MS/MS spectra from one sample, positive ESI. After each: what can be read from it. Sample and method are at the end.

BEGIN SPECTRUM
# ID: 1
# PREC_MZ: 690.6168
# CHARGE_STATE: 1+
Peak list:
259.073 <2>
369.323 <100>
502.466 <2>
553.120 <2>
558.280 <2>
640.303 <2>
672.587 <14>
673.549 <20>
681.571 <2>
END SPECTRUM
Tentative composition C47H80NO2+. A better scan would help confirm this. Much of the strong signal is not assigned to this ion. RT 28.0 min.

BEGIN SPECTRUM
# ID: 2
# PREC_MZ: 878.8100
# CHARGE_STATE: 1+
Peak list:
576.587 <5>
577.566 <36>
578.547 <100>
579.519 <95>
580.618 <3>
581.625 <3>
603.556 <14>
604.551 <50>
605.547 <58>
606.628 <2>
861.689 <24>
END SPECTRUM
Tentative composition C55H106NO6+. The selected precursor is its M+2 isotope peak. RT 28.0 min.

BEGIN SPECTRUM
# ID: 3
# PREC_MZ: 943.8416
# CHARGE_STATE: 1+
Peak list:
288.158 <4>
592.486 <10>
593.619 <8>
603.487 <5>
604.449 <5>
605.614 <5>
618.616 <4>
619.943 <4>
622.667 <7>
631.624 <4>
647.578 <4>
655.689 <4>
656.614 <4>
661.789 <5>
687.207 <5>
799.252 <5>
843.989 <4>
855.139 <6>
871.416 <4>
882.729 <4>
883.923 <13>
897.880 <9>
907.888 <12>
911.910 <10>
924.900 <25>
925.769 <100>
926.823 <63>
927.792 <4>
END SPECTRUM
The ion is C59H111N2O6+. This ion alone may not settle the call. RT 28.0 min.

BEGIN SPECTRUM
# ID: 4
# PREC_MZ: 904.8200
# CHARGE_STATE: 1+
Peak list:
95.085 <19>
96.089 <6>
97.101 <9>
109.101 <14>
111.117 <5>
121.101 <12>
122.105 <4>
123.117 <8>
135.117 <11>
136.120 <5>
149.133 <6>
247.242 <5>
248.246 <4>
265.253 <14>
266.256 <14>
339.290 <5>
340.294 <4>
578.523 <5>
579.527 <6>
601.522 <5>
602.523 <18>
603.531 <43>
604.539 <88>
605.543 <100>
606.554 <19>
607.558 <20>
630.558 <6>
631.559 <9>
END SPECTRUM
The ion is C57H108NO6+. The selected precursor is its M+2 isotope peak. RT 28.0 min.

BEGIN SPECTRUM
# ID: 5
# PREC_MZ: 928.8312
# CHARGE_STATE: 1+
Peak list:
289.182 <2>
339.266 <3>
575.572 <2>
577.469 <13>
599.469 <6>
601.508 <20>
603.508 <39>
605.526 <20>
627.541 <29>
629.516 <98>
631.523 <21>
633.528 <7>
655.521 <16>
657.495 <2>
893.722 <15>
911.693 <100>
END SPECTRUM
The ion is C59H110NO6+. Much of the strong signal is not assigned to this ion. RT 28.0 min.

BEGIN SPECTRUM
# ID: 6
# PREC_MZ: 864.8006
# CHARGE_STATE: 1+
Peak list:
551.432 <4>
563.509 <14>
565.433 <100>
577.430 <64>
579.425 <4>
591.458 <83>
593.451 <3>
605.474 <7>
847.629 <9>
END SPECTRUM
Tentative composition C54H106NO6+. A better scan would help confirm this. Much of the strong signal is not assigned to this ion. RT 28.1 min.

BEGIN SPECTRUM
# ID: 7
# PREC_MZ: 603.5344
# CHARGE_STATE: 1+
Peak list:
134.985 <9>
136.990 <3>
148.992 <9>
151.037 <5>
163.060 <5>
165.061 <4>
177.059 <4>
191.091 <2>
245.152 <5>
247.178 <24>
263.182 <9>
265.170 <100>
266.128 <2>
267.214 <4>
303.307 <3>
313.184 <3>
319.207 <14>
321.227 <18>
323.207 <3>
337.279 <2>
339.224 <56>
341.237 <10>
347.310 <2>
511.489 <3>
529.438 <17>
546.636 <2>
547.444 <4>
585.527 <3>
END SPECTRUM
Tentative composition C39H71O4+. A better scan would help confirm this. Much of the strong signal is not assigned to this ion. RT 28.1 min.

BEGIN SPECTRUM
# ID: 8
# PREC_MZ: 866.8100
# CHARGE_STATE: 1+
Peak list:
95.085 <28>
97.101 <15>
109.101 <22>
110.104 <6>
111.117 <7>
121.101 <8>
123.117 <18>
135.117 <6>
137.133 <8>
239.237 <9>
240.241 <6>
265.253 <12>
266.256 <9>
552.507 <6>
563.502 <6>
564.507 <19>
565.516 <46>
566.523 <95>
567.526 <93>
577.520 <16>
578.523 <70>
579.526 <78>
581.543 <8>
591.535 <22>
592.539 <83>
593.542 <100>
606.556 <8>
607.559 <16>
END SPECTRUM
Tentative composition C54H106NO6+. The selected precursor is its M+2 isotope peak. RT 28.2 min.

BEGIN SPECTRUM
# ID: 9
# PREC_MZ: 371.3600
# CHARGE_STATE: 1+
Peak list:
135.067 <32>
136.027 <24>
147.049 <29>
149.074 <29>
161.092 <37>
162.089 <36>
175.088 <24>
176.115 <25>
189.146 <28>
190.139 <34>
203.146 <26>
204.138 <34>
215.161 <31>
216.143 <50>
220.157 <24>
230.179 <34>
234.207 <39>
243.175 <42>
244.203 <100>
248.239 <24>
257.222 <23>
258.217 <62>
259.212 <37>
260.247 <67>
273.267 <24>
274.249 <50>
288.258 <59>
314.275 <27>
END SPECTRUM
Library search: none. No confident formula. Small ions: 161.092 C6H13N2O3+, 135.067 C6H7N4+. RT 28.2 min.

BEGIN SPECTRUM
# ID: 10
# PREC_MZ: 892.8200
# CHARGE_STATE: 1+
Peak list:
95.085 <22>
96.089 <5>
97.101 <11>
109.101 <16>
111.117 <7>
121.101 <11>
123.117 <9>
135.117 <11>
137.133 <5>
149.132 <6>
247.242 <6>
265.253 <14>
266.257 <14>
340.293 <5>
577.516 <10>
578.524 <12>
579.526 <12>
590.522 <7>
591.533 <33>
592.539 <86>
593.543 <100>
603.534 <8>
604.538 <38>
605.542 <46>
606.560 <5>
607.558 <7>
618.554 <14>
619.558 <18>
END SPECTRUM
Tentative composition C56H108NO6+. The selected precursor is its M+2 isotope peak. RT 28.2 min.

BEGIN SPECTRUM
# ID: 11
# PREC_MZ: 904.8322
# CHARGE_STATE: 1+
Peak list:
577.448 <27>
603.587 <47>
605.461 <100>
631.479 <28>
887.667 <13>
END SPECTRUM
Tentative composition C57H110NO6+. A better scan would help confirm this. Much of the strong signal is not assigned to this ion. RT 28.3 min.

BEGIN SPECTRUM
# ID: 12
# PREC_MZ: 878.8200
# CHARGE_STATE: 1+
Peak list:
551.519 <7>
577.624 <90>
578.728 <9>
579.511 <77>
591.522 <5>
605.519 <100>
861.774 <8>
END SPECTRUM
The ion is C55H108NO6+. A better scan would help confirm this. Much of the strong signal is not assigned to this ion. RT 28.3 min.

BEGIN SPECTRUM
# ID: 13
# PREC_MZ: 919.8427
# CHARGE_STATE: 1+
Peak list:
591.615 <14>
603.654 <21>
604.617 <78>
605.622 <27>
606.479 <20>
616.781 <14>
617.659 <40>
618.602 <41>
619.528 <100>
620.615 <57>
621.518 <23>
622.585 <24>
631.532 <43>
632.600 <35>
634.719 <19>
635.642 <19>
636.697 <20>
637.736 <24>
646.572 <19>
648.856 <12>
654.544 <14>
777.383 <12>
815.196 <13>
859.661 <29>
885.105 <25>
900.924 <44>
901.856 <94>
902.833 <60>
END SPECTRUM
Tentative composition C57H111N2O6+. This ion alone may not settle the call. RT 28.4 min.

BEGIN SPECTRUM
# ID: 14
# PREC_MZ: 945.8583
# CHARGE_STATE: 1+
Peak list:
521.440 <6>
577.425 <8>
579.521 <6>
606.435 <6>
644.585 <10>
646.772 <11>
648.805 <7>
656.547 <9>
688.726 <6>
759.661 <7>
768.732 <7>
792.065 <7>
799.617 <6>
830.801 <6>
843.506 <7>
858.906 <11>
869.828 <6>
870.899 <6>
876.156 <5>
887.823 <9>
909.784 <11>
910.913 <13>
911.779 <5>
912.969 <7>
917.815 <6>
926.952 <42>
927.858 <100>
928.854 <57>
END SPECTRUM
Tentative composition C59H113N2O6+. This ion alone may not settle the call. RT 28.4 min.

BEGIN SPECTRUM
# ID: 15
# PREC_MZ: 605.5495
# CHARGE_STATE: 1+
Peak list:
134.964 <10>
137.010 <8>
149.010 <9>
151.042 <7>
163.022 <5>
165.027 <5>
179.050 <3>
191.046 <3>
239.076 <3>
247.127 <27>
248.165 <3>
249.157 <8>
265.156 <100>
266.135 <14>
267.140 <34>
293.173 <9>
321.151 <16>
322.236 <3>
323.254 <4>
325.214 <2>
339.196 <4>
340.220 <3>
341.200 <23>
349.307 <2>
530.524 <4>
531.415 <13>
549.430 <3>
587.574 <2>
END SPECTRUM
The ion is C39H73O4+. A better scan would help confirm this. RT 28.4 min.

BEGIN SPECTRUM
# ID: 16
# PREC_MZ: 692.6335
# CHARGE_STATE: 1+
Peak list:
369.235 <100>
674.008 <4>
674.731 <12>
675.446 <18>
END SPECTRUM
Tentative composition C47H82NO2+. A better scan would help confirm this. Much of the strong signal is not assigned to this ion. RT 28.4 min.

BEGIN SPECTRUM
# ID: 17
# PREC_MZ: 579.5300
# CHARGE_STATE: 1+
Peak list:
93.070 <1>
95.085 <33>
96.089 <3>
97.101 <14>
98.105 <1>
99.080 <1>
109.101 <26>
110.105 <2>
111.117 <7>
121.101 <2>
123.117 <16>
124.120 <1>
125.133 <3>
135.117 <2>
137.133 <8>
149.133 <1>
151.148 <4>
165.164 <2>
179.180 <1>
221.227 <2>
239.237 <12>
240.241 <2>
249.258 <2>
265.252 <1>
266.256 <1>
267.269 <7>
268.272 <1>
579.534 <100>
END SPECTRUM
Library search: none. No confident formula. Small ions: 165.164 C12H21+, 151.148 C11H19+, 137.133 C10H17+, 125.133 C9H17+, 123.117 C9H15+, 121.101 C9H13+, 111.117 C8H15+, 109.101 C8H13+, 97.101 C7H13+, 95.085 C7H11+. RT 28.4 min.

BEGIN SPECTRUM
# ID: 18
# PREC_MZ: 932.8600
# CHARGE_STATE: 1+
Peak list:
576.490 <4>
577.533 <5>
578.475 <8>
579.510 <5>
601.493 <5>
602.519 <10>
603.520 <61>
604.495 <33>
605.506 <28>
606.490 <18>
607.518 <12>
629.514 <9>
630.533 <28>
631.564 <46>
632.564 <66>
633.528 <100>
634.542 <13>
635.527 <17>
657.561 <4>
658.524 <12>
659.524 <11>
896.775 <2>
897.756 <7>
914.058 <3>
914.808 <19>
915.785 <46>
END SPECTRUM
The ion is C59H114NO6+. A better scan would help confirm this. RT 28.5 min.

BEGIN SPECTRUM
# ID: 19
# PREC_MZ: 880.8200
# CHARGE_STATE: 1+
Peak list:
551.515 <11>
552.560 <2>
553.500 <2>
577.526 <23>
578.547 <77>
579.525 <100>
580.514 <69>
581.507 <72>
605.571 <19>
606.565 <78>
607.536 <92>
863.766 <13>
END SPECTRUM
Tentative composition C55H108NO6+. The selected precursor is its M+2 isotope peak. RT 28.5 min.

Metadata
Source: Homo sapiens
Mass spectrometer: LTQ Velos ETD
This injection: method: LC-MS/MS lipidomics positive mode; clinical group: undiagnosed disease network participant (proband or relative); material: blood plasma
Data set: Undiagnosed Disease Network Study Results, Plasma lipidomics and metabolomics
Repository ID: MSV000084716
